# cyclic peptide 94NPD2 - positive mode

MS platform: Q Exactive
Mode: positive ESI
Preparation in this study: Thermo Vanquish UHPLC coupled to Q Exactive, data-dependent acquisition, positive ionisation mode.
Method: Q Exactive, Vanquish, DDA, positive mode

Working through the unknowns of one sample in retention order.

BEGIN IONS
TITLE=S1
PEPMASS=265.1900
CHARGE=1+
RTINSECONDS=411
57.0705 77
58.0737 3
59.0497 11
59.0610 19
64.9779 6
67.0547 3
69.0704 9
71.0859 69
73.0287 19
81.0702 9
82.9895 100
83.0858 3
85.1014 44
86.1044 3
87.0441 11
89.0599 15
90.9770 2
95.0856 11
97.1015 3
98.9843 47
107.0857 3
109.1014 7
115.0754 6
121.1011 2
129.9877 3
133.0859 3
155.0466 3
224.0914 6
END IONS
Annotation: Fragments with one fitting formula: 109.1014 C8H13+, 95.0856 C7H11+, 89.0599 C4H9O2+, 87.0441 C4H7O2+, 85.1014 C6H13+, 81.0702 C6H9+, 73.0287 C3H5O2+, 71.0859 C5H11+, 69.0704 C5H9+, 59.0610 C2H7N2+, 59.0497 C3H7O+, 57.0705 C4H9+. No confident formula. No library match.

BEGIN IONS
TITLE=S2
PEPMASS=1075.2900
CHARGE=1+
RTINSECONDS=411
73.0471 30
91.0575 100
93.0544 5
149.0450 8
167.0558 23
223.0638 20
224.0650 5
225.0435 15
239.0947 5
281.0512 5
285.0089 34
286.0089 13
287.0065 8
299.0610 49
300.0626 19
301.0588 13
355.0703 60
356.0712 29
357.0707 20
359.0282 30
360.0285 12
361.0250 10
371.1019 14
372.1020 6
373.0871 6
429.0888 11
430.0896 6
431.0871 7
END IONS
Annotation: Reads as siloxane background ion. Confidence 0.95.

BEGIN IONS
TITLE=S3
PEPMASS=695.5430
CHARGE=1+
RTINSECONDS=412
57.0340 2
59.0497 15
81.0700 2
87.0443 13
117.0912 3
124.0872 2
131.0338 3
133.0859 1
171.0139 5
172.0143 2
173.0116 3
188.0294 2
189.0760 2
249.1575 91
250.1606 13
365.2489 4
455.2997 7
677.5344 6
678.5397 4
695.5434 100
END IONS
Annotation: Fragments with one fitting formula: 87.0443 C4H7O2+, 59.0497 C3H7O+. No confident formula. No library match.

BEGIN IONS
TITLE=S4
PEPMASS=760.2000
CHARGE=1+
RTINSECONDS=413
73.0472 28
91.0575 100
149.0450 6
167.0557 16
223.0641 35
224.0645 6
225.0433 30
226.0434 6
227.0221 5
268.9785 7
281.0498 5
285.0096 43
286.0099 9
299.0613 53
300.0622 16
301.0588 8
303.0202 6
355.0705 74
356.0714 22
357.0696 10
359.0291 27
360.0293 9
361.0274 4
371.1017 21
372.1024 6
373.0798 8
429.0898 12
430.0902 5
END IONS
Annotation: Reads as siloxane background ion. Confidence 0.95.

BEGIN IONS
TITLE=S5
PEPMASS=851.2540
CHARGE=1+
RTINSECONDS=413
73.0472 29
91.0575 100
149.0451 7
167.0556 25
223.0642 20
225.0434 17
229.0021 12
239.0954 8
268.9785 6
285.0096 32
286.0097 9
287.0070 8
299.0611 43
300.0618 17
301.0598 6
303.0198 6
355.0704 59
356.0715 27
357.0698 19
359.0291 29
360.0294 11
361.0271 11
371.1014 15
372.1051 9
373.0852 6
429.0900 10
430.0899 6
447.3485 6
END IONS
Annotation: Reads as siloxane background ion. Confidence 0.95.

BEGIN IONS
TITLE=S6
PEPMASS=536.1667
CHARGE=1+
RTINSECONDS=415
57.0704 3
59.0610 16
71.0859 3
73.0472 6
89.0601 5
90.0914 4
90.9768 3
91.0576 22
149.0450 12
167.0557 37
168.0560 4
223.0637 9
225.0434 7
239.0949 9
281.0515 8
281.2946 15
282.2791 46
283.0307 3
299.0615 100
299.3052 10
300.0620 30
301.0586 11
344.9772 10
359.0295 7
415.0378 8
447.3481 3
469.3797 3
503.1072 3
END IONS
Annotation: Reads as siloxane background ion. Confidence 0.95.

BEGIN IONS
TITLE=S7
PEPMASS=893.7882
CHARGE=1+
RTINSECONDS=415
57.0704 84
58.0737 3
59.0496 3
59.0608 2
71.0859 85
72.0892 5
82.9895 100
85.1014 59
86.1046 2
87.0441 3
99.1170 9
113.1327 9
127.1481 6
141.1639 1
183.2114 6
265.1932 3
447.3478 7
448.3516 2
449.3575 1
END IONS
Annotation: Tentative composition C52H111O6P2+. Another ion of the same compound would help confirm this. Confidence 0.58.
Assigned peaks: 183.2114 C13H27+; 127.1481 C9H19+; 113.1327 C8H17+; 99.1170 C7H15+; 85.1014 C6H13+; 82.9895 H4O3P+; 71.0859 C5H11+; 57.0704 C4H9+

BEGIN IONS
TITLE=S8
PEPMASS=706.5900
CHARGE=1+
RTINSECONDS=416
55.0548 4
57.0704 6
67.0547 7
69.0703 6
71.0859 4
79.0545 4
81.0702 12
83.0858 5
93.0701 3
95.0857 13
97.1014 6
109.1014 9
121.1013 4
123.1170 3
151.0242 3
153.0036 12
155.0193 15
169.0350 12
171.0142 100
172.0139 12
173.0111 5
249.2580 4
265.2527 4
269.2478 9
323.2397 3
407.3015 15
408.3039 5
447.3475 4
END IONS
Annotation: Fragments with one fitting formula: 109.1014 C8H13+, 97.1014 C7H13+, 95.0857 C7H11+, 83.0858 C6H11+, 81.0702 C6H9+, 69.0703 C5H9+, 67.0547 C5H7+, 57.0704 C4H9+. No confident formula. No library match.

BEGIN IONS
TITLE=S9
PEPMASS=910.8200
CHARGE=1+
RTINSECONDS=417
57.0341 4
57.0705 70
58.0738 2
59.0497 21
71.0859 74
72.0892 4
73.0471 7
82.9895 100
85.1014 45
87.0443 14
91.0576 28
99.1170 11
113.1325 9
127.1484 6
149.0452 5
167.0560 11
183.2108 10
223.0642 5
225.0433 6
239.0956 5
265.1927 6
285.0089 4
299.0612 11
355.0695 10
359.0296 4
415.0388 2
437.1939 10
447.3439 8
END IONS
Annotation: Fragments with one fitting formula: 127.1484 C9H19+, 113.1325 C8H17+, 99.1170 C7H15+, 87.0443 C4H7O2+, 85.1014 C6H13+, 71.0859 C5H11+, 59.0497 C3H7O+, 57.0705 C4H9+. No confident formula. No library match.

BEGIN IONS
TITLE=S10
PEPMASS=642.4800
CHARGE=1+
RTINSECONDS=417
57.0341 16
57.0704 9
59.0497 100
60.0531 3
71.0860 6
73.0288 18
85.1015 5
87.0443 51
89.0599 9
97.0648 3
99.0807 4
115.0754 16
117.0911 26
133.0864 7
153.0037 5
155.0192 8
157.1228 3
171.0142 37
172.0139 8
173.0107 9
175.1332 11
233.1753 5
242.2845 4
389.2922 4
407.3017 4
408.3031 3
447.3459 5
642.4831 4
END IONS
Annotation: Fragments with one fitting formula: 133.0864 C6H13O3+, 89.0599 C4H9O2+, 87.0443 C4H7O2+, 73.0288 C3H5O2+, 71.0860 C5H11+, 59.0497 C3H7O+, 57.0704 C4H9+, 57.0341 C3H5O+. No confident formula. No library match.

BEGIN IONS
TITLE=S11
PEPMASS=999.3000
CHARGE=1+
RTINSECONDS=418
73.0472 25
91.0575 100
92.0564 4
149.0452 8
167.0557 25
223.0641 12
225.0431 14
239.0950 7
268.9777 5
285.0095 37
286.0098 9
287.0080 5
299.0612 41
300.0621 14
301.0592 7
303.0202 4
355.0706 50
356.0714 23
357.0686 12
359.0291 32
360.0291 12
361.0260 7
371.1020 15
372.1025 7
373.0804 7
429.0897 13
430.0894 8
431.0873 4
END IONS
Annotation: Reads as siloxane background ion. Confidence 0.95.

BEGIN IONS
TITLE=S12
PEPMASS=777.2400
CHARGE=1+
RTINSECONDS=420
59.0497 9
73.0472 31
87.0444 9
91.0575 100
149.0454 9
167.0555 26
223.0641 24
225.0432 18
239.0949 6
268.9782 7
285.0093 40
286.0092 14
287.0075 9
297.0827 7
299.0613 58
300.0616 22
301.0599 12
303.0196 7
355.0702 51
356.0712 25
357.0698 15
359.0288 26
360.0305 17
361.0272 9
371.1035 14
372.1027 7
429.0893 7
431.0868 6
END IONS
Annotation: Reads as siloxane background ion. Confidence 0.95.

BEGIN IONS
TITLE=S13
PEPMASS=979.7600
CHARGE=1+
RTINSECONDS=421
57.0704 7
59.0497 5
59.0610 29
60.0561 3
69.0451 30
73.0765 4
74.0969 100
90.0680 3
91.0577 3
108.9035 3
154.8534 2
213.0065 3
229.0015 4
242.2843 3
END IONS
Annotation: Fragments with one fitting formula: 74.0969 C4H12N+, 69.0451 C3H5N2+, 59.0610 C2H7N2+, 57.0704 C4H9+. No confident formula. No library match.

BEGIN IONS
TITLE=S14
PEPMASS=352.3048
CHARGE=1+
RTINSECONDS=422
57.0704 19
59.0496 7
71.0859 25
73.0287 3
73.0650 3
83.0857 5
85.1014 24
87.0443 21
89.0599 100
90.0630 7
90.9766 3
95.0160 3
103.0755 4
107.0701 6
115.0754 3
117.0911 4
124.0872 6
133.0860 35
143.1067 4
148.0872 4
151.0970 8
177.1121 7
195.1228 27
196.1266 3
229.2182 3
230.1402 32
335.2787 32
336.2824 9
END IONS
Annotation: Tentatively 2-[2-[2-(2-decoxyethoxy)ethoxy]ethoxy]ethanol, CCCCCCCCCCOCCOCCOCCOCCO or a related isomer (C18H38O5, [M+NH4]+). Class: Organooxygen compounds. Confidence 0.52.
Possible structures for C18H38O5 [M+NH4]+ (probability): 2-[2-[2-(2-decoxyethoxy)ethoxy]ethoxy]ethanol, CCCCCCCCCCOCCOCCOCCOCCO 34%; 2-[2-[2-[2-(8-methylnonoxy)ethoxy]ethoxy]ethoxy]ethanol, CC(C)CCCCCCCOCCOCCOCCOCCO 8%; not listed 58%
Assigned peaks: 335.2787 C18H39O5+ loss of NH3; 195.1228 C8H19O5+; 151.0970 C6H15O4+; 107.0701 C4H11O3+; 87.0443 C4H7O2+; 85.1014 C6H13+; 83.0857 C6H11+; 71.0859 C5H11+; 59.0496 C3H7O+; 57.0704 C4H9+

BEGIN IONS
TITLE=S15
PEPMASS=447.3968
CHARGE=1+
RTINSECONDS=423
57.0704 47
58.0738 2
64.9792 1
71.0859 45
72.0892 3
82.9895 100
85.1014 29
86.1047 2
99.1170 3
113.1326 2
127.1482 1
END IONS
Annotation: Ion C26H56O3P+, likely [M+H]+ of C26H55O3P; structure open. Confidence 0.88.
Possible structures for C26H55O3P [M+H]+ (probability): ditridecyl hydrogen phosphite, CCCCCCCCCCCCCOP(O)OCCCCCCCCCCCCC 30%; bis(11-methyldodecyl) hydrogen phosphite, CC(C)CCCCCCCCCCOP(O)OCCCCCCCCCCC(C)C 7%; octyl bis(3,5,5-trimethylhexyl) phosphite, CCCCCCCCOP(OCCC(C)CC(C)(C)C)OCCC(C)CC(C)(C)C 4%; decyl dioctyl phosphite, CCCCCCCCCCOP(OCCCCCCCC)OCCCCCCCC 4%; CC(C)CCCCCCCOP(OCCCCCC(C)C)OCCCCCC(C)C (in silico) 3%; not listed 52%
Assigned peaks: 85.1014 C6H13+; 82.9895 H4O3P+; 71.0859 C5H11+; 57.0704 C4H9+

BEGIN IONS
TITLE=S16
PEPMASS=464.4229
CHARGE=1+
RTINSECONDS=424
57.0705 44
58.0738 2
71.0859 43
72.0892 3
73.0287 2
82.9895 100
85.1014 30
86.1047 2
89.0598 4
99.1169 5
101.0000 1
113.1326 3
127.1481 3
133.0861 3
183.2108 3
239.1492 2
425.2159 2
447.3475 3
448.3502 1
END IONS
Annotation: Tentative composition C26H59NO3P+. Another ion of the same compound would help confirm this. Confidence 0.86.
Assigned peaks: 99.1169 C7H15+; 85.1014 C6H13+; 82.9895 H4O3P+; 71.0859 C5H11+; 57.0705 C4H9+

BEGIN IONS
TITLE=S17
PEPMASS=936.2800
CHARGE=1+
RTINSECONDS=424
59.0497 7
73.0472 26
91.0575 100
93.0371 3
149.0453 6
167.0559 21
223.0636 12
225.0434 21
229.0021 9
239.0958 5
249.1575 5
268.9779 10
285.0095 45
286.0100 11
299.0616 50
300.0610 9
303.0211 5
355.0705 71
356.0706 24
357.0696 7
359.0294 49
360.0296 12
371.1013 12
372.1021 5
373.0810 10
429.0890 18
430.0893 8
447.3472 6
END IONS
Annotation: Tentative composition C42H50NO23+. Confidence 0.57.
Assigned peaks: 373.0810 C18H15NO8+•; 371.1013 C19H17NO7+•; 359.0294 C6H15O17+; 355.0705 C8H19O15+; 303.0211 C7H11O13+; 299.0616 C9H15O11+; 285.0095 C7H9O12+; 268.9779 C6H5O12+; 225.0434 C13H7NO3+•; 223.0636 C14H9NO2+•; 167.0559 C5H11O6+; 149.0453 C5H9O5+; 59.0497 C3H7O+

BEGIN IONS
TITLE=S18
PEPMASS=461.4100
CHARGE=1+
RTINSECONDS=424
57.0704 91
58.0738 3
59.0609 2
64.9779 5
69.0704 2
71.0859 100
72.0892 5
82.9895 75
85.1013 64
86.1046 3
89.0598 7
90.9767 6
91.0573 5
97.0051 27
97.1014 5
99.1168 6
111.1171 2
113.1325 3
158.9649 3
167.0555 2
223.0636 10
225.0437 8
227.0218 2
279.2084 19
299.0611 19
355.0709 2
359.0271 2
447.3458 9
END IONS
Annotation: Tentative composition C27H58O3P+. Confidence 0.71.
Assigned peaks: 279.2084 C14H32O3P+; 99.1168 C7H15+; 97.1014 C7H13+; 97.0051 CH6O3P+; 85.1013 C6H13+; 82.9895 H4O3P+; 71.0859 C5H11+; 57.0704 C4H9+

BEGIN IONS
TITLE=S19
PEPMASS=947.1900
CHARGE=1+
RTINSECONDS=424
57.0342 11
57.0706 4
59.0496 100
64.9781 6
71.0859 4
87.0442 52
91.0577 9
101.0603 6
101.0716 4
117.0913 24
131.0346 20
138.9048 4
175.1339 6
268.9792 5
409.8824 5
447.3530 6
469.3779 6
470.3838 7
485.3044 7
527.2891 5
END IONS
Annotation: Fragments with one fitting formula: 117.0913 C6H13O2+, 101.0603 C5H9O2+, 87.0442 C4H7O2+, 59.0496 C3H7O+, 57.0342 C3H5O+. No confident formula. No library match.
